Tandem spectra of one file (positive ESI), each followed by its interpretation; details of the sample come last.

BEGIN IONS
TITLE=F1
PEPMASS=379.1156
105.032 22
106.038 3
163.076 98 C10H11O2+
164.076 5
379.115 100 C20H20NaO6+ precursor
END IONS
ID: Ion formula probably C20H20NaO6+. A better scan would help confirm this. Observed at 5.9 min.

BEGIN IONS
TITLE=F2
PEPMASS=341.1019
105.033 24 C7H5O+
149.062 13
163.076 100 C10H11O2+ (loss of C9H6O4)
193.093 4
339.112 4
END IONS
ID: Ion formula probably C19H17O6+. A better scan would help confirm this. Observed at 5.9 min.

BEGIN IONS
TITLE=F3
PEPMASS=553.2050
105.035 4
149.060 63 C9H9O2+
150.064 5
193.083 18 C9H14NaO3+
194.088 5
242.286 8
333.097 12 C17H17O7+
334.093 2
341.098 5 C17H18NaO6+
553.206 100 C28H34NaO10+ precursor
END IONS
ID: Ion formula probably C28H34NaO10+. A better scan would help confirm this. Observed at 5.9 min.
Structure candidates for C28H34O10 [M+Na]+, most likely first: O=C(CCCCC(=O)OCCOCCC(=O)Oc1ccccc1)OCCOCCOC(=O)c1ccccc1 0.15; bis[2-(2-benzoyloxyethoxy)ethyl] hexanedioate, O=C(CCCCC(=O)OCCOCCOC(=O)c1ccccc1)OCCOCCOC(=O)c1ccccc1 0.12; none of these 0.73

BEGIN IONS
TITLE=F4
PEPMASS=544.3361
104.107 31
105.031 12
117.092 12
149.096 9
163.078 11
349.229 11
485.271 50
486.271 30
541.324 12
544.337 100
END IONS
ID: Ion formula probably C26H52NNaO7P+. Observed at 5.9 min.

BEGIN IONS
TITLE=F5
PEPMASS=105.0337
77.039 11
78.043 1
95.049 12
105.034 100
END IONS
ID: The ion is C7H5O+. A better scan would help confirm this. Observed at 5.9 min.

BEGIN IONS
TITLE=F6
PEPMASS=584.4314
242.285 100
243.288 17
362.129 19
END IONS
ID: Candidate ion formulas, none certain: C36H58NO5+ 0.38. Observed at 5.9 min.

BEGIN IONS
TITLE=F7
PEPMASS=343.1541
105.034 25 C7H5O+
163.076 100 C10H11O2+ (loss of C10H12O3)
164.079 11
END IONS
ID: Likely Di(propylene glycol) dibenzoate, CC(COCC(C)OC(=O)c1ccccc1)OC(=O)c1ccccc1 or a close isomer (C20H22O5, [M+H]+). Class: Benzene and substituted derivatives. Observed at 5.9 min.
Structure candidates for C20H22O5 [M+H]+, most likely first: Di(propylene glycol) dibenzoate, CC(COCC(C)OC(=O)c1ccccc1)OC(=O)c1ccccc1 0.34; 2-(2-benzoyloxypropoxy)propyl benzoate, CC(COC(=O)c1ccccc1)OCC(C)OC(=O)c1ccccc1 0.11; 3-(3-benzoyloxypropoxy)propyl benzoate, O=C(OCCCOCCCOC(=O)c1ccccc1)c1ccccc1 0.10; 2-(1-benzoyloxypropan-2-yloxy)propyl benzoate, CC(COC(=O)c1ccccc1)OC(C)COC(=O)c1ccccc1 0.09; none of these 0.36

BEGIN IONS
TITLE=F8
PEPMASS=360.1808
105.033 19 C7H5O+
163.075 100 C10H11O2+ (loss of C10H15NO3)
164.079 10
END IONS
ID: Tentatively Di(propylene glycol) dibenzoate, CC(COCC(C)OC(=O)c1ccccc1)OC(=O)c1ccccc1 (C20H22O5, [M+NH4]+). Class: Benzene and substituted derivatives. Observed at 5.9 min.
Structure candidates for C20H22O5 [M+NH4]+, most likely first: Di(propylene glycol) dibenzoate, CC(COCC(C)OC(=O)c1ccccc1)OC(=O)c1ccccc1 0.51; 2-(2-benzoyloxypropoxy)propyl benzoate, CC(COC(=O)c1ccccc1)OCC(C)OC(=O)c1ccccc1 0.14; 2-(1-benzoyloxypropan-2-yloxy)propyl benzoate, CC(COC(=O)c1ccccc1)OC(C)COC(=O)c1ccccc1 0.06; 3-(3-benzoyloxypropoxy)propyl benzoate, O=C(OCCCOCCCOC(=O)c1ccccc1)c1ccccc1 0.04; none of these 0.25

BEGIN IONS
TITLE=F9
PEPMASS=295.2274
149.131 7
151.112 41 C10H15O+ (loss of C8H16O2)
152.115 8
165.128 7 C11H17O+ (loss of C7H14O2)
179.145 7
207.131 9
215.025 7
277.216 100 C18H29O2+ (loss of H2O)
278.219 23
295.228 16 C18H31O3+ precursor
END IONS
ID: The ion is C18H31O3+. A better scan would help confirm this. Observed at 6.0 min.

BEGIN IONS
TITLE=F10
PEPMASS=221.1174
77.039 8 C6H5+ (loss of C7H12O3)
105.034 100 C7H5O+ (loss of C6H12O2)
163.075 59 C10H11O2+ (loss of C3H6O)
164.075 7
178.996 9
197.012 29
200.067 8
209.066 19
215.023 23
218.069 10
END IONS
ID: Ion C13H17O3+, likely [M+H]+ of C13H16O3; structure open. Class: Benzene and substituted derivatives. Observed at 6.0 min.

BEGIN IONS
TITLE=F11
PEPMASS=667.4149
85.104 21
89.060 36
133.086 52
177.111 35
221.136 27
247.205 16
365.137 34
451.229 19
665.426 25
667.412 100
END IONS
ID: Low-mass fragments fit 89.060 C4H9O2+. Observed at 6.1 min.

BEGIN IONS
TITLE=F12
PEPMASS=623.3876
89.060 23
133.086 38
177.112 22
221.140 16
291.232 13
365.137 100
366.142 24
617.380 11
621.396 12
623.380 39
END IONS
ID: Low-mass fragments fit 89.060 C4H9O2+. Observed at 6.1 min.

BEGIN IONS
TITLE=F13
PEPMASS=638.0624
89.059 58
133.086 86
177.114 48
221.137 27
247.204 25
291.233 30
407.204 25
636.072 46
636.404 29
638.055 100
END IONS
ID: Low-mass fragments fit 133.086 C6H13O3+, 89.059 C4H9O2+. Observed at 6.1 min.

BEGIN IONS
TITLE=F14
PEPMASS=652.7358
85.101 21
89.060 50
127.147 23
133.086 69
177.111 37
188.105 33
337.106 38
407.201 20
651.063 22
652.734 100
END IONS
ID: Low-mass fragments fit 89.060 C4H9O2+, 85.101 C6H13+. Observed at 6.1 min.

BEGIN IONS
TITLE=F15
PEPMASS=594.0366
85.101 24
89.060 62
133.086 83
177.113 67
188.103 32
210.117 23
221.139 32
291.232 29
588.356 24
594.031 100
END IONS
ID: Low-mass fragments fit 133.086 C6H13O3+, 89.060 C4H9O2+, 85.101 C6H13+. Observed at 6.1 min.

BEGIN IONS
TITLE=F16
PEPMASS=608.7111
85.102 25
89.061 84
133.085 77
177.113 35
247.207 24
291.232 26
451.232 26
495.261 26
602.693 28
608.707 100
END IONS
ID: Low-mass fragments fit 89.061 C4H9O2+, 85.102 C6H13+. Observed at 6.1 min.

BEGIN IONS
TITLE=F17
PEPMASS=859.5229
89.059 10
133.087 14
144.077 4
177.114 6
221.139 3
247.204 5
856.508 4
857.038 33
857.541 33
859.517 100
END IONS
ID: Low-mass fragments fit 133.087 C6H13O3+, 89.059 C4H9O2+. Observed at 6.1 min.

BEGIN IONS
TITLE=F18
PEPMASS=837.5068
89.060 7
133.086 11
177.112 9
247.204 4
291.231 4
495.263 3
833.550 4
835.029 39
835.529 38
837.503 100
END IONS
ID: Low-mass fragments fit 89.060 C4H9O2+. Observed at 6.1 min.

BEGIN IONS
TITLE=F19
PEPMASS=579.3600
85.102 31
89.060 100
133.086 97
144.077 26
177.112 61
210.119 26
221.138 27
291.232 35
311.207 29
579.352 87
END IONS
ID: Low-mass fragments fit 89.060 C4H9O2+, 85.102 C6H13+. Observed at 6.1 min.

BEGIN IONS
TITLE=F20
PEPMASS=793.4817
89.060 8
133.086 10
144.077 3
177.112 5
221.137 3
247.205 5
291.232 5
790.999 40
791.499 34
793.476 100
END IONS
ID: Low-mass fragments fit 133.086 C6H13O3+, 89.060 C4H9O2+. Observed at 6.1 min.

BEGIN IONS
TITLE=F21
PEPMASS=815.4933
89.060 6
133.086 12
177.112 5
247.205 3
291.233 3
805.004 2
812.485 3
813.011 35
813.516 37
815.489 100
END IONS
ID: Low-mass fragments fit 89.060 C4H9O2+. Observed at 6.1 min.

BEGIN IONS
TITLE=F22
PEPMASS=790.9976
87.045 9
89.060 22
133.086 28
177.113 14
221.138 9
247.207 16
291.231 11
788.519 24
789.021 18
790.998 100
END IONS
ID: Low-mass fragments fit 89.060 C4H9O2+, 87.045 C4H7O2+. Observed at 6.1 min.

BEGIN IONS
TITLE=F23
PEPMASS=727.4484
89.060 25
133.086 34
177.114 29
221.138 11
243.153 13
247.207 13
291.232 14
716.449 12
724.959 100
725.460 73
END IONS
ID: Low-mass fragments fit 133.086 C6H13O3+, 89.060 C4H9O2+. Observed at 6.1 min.

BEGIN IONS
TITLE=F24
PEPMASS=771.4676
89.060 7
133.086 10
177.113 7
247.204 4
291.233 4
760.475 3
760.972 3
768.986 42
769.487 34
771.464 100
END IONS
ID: Low-mass fragments fit 133.086 C6H13O3+, 89.060 C4H9O2+. Observed at 6.1 min.

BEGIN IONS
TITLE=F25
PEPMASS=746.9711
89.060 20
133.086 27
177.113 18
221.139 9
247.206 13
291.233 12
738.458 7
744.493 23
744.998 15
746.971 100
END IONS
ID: Low-mass fragments fit 89.060 C4H9O2+. Observed at 6.1 min.

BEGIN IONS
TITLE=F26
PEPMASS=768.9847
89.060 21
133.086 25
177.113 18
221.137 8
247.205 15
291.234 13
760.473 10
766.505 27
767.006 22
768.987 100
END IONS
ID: Low-mass fragments fit 89.060 C4H9O2+. Observed at 6.1 min.

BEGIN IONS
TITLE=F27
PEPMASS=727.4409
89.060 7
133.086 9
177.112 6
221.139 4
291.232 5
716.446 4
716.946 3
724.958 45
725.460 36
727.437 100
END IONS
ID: Low-mass fragments fit 133.086 C6H13O3+, 89.060 C4H9O2+. Observed at 6.1 min.

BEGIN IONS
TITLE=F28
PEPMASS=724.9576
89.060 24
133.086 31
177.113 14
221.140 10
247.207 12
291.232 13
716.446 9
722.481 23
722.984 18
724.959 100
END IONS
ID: Low-mass fragments fit 133.086 C6H13O3+, 89.060 C4H9O2+. Observed at 6.1 min.

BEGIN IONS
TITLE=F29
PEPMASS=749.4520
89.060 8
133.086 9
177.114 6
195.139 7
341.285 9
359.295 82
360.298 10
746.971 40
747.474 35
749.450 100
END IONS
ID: Low-mass fragments fit 89.060 C4H9O2+. Observed at 6.1 min.

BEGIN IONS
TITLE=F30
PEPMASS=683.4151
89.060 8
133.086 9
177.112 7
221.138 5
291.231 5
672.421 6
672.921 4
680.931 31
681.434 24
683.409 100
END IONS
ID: Low-mass fragments fit 133.086 C6H13O3+, 89.060 C4H9O2+. Observed at 6.2 min.

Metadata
Species: Homo sapiens
Instrument: maXis
Material: feces
Dataset: Danone fermentation study
